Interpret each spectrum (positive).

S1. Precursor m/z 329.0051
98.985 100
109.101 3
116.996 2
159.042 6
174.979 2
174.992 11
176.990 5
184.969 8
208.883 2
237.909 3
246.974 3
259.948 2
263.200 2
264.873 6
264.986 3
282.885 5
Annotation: Likely inorganic or metal-containing ion. A better scan would help confirm this. Estimated probability 0.78. The spectrum may be mixed. Retention 8.2 min. Energy setting: 30.

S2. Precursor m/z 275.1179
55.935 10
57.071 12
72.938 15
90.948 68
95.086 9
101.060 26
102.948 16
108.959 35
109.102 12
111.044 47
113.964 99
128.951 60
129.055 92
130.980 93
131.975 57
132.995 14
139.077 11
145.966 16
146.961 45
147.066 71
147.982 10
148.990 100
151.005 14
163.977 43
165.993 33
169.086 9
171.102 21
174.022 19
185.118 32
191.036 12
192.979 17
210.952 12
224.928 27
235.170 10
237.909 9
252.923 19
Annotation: Likely iron adduct ion: FeC11H25NO3+. Estimated probability 0.91. Retention 8.3 min. Energy setting: 30.

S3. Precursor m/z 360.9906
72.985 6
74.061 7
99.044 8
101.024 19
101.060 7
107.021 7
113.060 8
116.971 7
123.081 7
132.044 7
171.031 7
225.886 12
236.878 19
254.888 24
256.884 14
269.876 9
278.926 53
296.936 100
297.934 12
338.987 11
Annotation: Likely inorganic or metal-containing ion. Estimated probability 0.80. Retention 8.4 min. Energy setting: 30.

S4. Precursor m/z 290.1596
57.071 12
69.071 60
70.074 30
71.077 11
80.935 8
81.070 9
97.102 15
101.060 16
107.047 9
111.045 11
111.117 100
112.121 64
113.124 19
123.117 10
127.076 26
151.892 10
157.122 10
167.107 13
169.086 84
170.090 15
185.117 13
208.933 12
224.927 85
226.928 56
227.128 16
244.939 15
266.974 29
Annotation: Best ion formula, uncertain: C13H24NO6+. Estimated probability 0.64. Retention 8.4 min. Energy setting: 30.

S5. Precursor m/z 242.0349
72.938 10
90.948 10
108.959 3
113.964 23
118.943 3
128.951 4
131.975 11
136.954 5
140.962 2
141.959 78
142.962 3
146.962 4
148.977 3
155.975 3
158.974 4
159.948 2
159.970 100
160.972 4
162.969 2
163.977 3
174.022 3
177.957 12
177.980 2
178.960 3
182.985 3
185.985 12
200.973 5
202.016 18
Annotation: Likely inorganic or metal-containing ion. Estimated probability 0.80. Retention 8.3 min. Energy setting: 30.

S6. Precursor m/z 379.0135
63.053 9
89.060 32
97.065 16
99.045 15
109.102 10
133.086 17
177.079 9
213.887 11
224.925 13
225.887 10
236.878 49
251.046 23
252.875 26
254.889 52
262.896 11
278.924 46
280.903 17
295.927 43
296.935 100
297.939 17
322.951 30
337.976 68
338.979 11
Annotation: Likely inorganic or metal-containing ion. Estimated probability 0.80. Retention 8.3 min. Energy setting: 30.

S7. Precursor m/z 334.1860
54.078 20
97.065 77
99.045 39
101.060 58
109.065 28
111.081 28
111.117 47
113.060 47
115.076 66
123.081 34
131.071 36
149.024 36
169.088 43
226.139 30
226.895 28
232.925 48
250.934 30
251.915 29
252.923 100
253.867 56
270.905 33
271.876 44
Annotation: Best ion formula, uncertain: C15H28NO7+. This spectrum alone may not be enough to confirm it. Estimated probability 0.82. Retention 8.4 min. Energy setting: 30.

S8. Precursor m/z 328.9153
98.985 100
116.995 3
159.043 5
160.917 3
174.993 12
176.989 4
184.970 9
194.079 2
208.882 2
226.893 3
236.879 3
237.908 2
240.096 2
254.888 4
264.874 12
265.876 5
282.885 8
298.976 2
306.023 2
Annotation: Likely inorganic or metal-containing ion. Estimated probability 0.80. Retention 8.2 min. Energy setting: 30.

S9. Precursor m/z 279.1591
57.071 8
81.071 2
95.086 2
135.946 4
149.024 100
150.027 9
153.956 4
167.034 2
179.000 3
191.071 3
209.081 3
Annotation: Ion C16H23O4+, likely [M+H]+ of C16H22O4; structure open. Likely class: Benzene and substituted derivatives. Estimated probability 0.98. Retention 8.5 min. Energy setting: 30.
Structure candidates for C16H22O4 [M+H]+, most likely first: Dibutyl phthalate, CCCCOC(=O)c1ccccc1C(=O)OCCCC, p=0.30 | Diisobutyl phthalate, CC(C)COC(=O)c1ccccc1C(=O)OCC(C)C, p=0.08 | not listed, p=0.62

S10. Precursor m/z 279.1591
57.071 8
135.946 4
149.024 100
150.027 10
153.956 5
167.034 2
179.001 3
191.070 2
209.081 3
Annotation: Tentatively Dibutyl phthalate, CCCCOC(=O)c1ccccc1C(=O)OCCCC or a related isomer (C16H22O4, [M+H]+). Likely class: Benzene and substituted derivatives. Estimated probability 0.55. Retention 8.2 min. Energy setting: 30.
Structure candidates for C16H22O4 [M+H]+, most likely first: Dibutyl phthalate, CCCCOC(=O)c1ccccc1C(=O)OCCCC, p=0.55 | Diisobutyl phthalate, CC(C)COC(=O)c1ccccc1C(=O)OCC(C)C, p=0.11 | not listed, p=0.34

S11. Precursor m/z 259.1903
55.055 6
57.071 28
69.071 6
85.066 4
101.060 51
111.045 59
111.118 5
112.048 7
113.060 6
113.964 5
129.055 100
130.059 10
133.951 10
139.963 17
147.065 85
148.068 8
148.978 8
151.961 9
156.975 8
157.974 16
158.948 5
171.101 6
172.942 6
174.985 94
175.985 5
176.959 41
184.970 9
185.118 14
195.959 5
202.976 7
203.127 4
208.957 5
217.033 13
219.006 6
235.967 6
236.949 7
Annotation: Assigned ions: 147.065 C6H11O4+, 129.055 C6H9O3+, 111.045 C6H7O2+. Ion C14H27O4+, likely [M+H]+ of C14H26O4; structure open. Likely class: Fatty Acyls. Estimated probability 0.95. Retention 8.1 min. Energy setting: 30.
Structure candidates for C14H26O4 [M+H]+, most likely first: dibutyladipate, CCCCOC(=O)CCCCC(=O)OCCCC, p=0.30 | Diisobutyl adipate, CC(C)COC(=O)CCCCC(=O)OCC(C)C, p=0.19 | not listed, p=0.51

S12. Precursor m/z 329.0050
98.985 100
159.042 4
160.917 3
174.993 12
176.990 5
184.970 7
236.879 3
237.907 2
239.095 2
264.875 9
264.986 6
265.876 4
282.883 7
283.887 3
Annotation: Likely inorganic or metal-containing ion. A better scan would help confirm this. Estimated probability 0.78. The spectrum may be mixed. Retention 8.5 min. Energy setting: 30.

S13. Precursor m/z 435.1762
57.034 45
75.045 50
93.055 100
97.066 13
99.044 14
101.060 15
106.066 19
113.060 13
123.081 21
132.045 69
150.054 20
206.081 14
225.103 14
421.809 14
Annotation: Best ion formula, uncertain: C21H27N2O8+. Estimated probability 0.63. Retention 8.3 min. Energy setting: 30.
Structure candidates for C21H26N2O8 [M+H]+, most likely first: O=C(Nc1ccc(Cc2ccc(NC(=O)OCC(O)CO)cc2)cc1)OCC(O)CO (in silico), p=0.18 | not listed, p=0.82

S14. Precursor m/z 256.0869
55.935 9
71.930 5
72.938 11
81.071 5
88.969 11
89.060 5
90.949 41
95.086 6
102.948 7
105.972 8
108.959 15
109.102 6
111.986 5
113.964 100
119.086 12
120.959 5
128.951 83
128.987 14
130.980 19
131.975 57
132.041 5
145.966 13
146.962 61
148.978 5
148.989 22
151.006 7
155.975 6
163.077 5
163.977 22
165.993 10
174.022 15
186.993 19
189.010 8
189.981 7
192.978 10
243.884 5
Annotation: Likely iron adduct ion: FeC10H20N2O2+. Estimated probability 0.95. Retention 8.3 min. Energy setting: 30.

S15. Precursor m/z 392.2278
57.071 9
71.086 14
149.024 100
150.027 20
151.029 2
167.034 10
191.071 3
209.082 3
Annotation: Best ion formula, uncertain: C18H34NO8+. This spectrum alone may not be enough to confirm it. Estimated probability 0.73. The spectrum may be mixed. Retention 8.4 min. Energy setting: 30.

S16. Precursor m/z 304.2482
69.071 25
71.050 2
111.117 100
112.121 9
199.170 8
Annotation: Fragment formulas: 199.170 C12H23O2+, 111.117 C8H15+, 69.071 C5H9+. [M+NH4]+ of C16H30O4, probably 2,2,4-Trimethyl-1,3-pentadienol diisobutyrate, CC(C)C(=O)OCC(C)(C)C(OC(=O)C(C)C)C(C)C. Likely class: Carboxylic acids and derivatives. Estimated probability 0.87. Retention 8.4 min. Energy setting: 30.
Structure candidates for C16H30O4 [M+NH4]+, most likely first: 2,2,4-Trimethyl-1,3-pentadienol diisobutyrate, CC(C)C(=O)OCC(C)(C)C(OC(=O)C(C)C)C(C)C, p=0.87 | (3-butanoyloxy-2,2,4-trimethylpentyl) butanoate, CCCC(=O)OCC(C)(C)C(OC(=O)CCC)C(C)C, p=0.04 | not listed, p=0.09

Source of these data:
Source given for the study: Reticulitermes speratus
Instrument: Q Exactive
Sample: tissue: King food; isolate: KF_MT552; organism: Reticulitermes speratus
Repository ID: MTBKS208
